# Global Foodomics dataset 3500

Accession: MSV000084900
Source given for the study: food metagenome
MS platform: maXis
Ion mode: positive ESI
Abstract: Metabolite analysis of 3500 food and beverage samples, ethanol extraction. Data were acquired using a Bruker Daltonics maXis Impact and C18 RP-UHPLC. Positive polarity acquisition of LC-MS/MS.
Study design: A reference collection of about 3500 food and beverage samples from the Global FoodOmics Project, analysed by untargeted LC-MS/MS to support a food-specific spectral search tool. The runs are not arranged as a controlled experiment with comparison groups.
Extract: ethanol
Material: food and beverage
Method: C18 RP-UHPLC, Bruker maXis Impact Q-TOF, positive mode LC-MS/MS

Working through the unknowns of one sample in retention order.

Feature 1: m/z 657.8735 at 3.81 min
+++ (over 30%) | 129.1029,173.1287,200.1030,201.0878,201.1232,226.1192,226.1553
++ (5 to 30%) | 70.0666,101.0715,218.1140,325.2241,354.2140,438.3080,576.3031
Low-mass fragments fit 129.1029 C6H13N2O+, 101.0715 C4H9N2O+.

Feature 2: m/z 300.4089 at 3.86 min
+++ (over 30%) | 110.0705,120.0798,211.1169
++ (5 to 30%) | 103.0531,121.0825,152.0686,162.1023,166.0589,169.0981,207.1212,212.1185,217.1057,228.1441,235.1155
No annotation.

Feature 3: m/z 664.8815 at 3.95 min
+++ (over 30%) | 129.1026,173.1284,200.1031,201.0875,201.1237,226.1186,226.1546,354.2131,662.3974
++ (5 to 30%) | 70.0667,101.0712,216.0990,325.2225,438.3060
Low-mass fragments fit 129.1026 C6H13N2O+, 101.0712 C4H9N2O+.

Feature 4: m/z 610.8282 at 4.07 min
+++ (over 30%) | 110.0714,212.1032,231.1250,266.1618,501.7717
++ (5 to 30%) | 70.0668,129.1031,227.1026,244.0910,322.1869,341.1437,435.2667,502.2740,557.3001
Low-mass fragments fit 129.1031 C6H13N2O+, 110.0714 C5H8N3+.

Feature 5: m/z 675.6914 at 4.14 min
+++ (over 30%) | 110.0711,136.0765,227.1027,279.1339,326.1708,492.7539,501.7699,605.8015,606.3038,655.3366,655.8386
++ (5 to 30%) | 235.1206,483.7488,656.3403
Low-mass fragments fit 136.0765 C8H10NO+, 110.0711 C5H8N3+.

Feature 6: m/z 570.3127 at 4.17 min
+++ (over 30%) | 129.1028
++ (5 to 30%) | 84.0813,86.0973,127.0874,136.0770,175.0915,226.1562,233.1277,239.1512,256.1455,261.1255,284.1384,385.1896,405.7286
Low-mass fragments fit 129.1028 C6H13N2O+, 127.0874 C6H11N2O+, 86.0973 C5H12N+, 84.0813 C5H10N+.

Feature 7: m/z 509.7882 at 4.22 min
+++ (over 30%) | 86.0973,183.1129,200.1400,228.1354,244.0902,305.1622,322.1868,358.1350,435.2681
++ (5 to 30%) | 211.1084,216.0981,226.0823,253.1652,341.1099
Low-mass fragments fit 86.0973 C5H12N+.

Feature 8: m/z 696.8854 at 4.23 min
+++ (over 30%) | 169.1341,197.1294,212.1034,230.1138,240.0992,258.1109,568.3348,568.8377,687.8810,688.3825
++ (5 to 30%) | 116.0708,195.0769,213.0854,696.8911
Low-mass fragments fit 169.1341 C9H17N2O+, 116.0708 C5H10NO2+.

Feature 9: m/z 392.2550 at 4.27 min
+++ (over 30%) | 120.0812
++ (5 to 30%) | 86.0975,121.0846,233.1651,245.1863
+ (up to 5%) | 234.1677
Tentatively Phe-Leu-Leu, CC(C)CC(NC(=O)C(CC(C)C)NC(=O)C(N)Cc1ccccc1)C(=O)O or a related isomer (C21H33N3O4, [M+H]+). Class: Polypeptides. (p = 0.53).
Fragment ions: m/z 86.0975 C5H12N+; m/z 120.0812 C8H10N+; m/z 233.1651 C14H21N2O+; m/z 245.1863 C12H25N2O3+
Structure candidates for C21H33N3O4 [M+H]+, most likely first: Phe-Leu-Leu, CC(C)CC(NC(=O)C(CC(C)C)NC(=O)C(N)Cc1ccccc1)C(=O)O (0.34); Phe-Leu-Ile, CCC(C)C(NC(=O)C(CC(C)C)NC(=O)C(N)Cc1ccccc1)C(=O)O (0.14); Phe-Ile-Leu, CCC(C)C(NC(=O)C(N)Cc1ccccc1)C(=O)NC(CC(C)C)C(=O)O (0.08); Phe-Ile-Ile, CCC(C)C(NC(=O)C(NC(=O)C(N)Cc1ccccc1)C(C)CC)C(=O)O (0.05); not listed (0.39)

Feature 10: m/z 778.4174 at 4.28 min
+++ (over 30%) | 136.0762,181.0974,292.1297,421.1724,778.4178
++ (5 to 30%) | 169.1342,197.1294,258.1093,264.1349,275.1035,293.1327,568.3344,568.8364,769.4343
Ion formula probably C40H56N7O9+. A better scan would help confirm this. (p = 0.71).
Fragment ions: m/z 136.0762 C8H10NO+; m/z 169.1342 C9H17N2O+; m/z 181.0974 C9H13N2O2+; m/z 197.1294 C10H17N2O2+; m/z 264.1349 C13H18N3O3+; m/z 292.1297 C14H18N3O4+; m/z 778.4178 C40H56N7O9+ (precursor)
Structure candidates for C40H55N7O9 [M+H]+, most likely first: CCC(C)C(N)C(=O)NC(C(=O)NC(Cc1ccc(O)cc1)C(=O)N1CCCC1C(=O)NC(Cc1c[nH]c2ccccc12)C(=O)NC(C(=O)O)C(C)O)C(C)C (0.15); not listed (0.85)

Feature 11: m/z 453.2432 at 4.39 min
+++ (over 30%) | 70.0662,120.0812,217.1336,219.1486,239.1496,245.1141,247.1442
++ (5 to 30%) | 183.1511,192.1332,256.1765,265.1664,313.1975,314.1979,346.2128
Low-mass fragments fit 120.0812 C8H10N+.

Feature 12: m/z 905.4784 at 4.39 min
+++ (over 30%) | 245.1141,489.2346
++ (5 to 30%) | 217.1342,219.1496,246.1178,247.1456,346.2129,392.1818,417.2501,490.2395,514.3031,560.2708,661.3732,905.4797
Tentatively CC(NC(=O)C(NC(=O)C(N)Cc1ccccc1)C(C)C)C(=O)N1CCCC1C(=O)NC(Cc1ccccc1)C(=O)N1CCCC1C(=O)NC(CCC(=O)O)C(=O)NC(C(=O)O)C(C)C or a related isomer (C46H64N8O11, [M+H]+). Class: Carboxylic acids and derivatives. A better scan would help confirm this. (p = 0.53).
Fragment ions: m/z 217.1342 C13H17N2O+; m/z 219.1496 C13H19N2O+; m/z 247.1456 C14H19N2O2+; m/z 346.2129 C19H28N3O3+; m/z 392.1818 C19H26N3O6+; m/z 905.4797 C46H65N8O11+ (precursor)
Structure candidates for C46H64N8O11 [M+H]+, most likely first: CC(NC(=O)C(NC(=O)C(N)Cc1ccccc1)C(C)C)C(=O)N1CCCC1C(=O)NC(Cc1ccccc1)C(=O)N1CCCC1C(=O)NC(CCC(=O)O)C(=O)NC(C(=O)O)C(C)C (0.53); not listed (0.47)

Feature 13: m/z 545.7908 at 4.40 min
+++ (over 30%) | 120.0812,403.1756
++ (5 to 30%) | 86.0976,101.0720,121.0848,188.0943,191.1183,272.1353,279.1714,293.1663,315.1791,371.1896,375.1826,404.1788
Low-mass fragments fit 120.0812 C8H10N+, 101.0720 C4H9N2O+.

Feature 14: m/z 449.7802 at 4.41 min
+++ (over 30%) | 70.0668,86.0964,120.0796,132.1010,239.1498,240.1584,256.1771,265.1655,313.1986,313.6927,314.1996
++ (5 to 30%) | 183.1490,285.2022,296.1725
Low-mass fragments fit 86.0964 C5H12N+.

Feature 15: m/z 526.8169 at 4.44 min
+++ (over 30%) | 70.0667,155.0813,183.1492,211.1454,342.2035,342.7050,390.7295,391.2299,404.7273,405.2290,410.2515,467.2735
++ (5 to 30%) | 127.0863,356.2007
No confident match or formula.
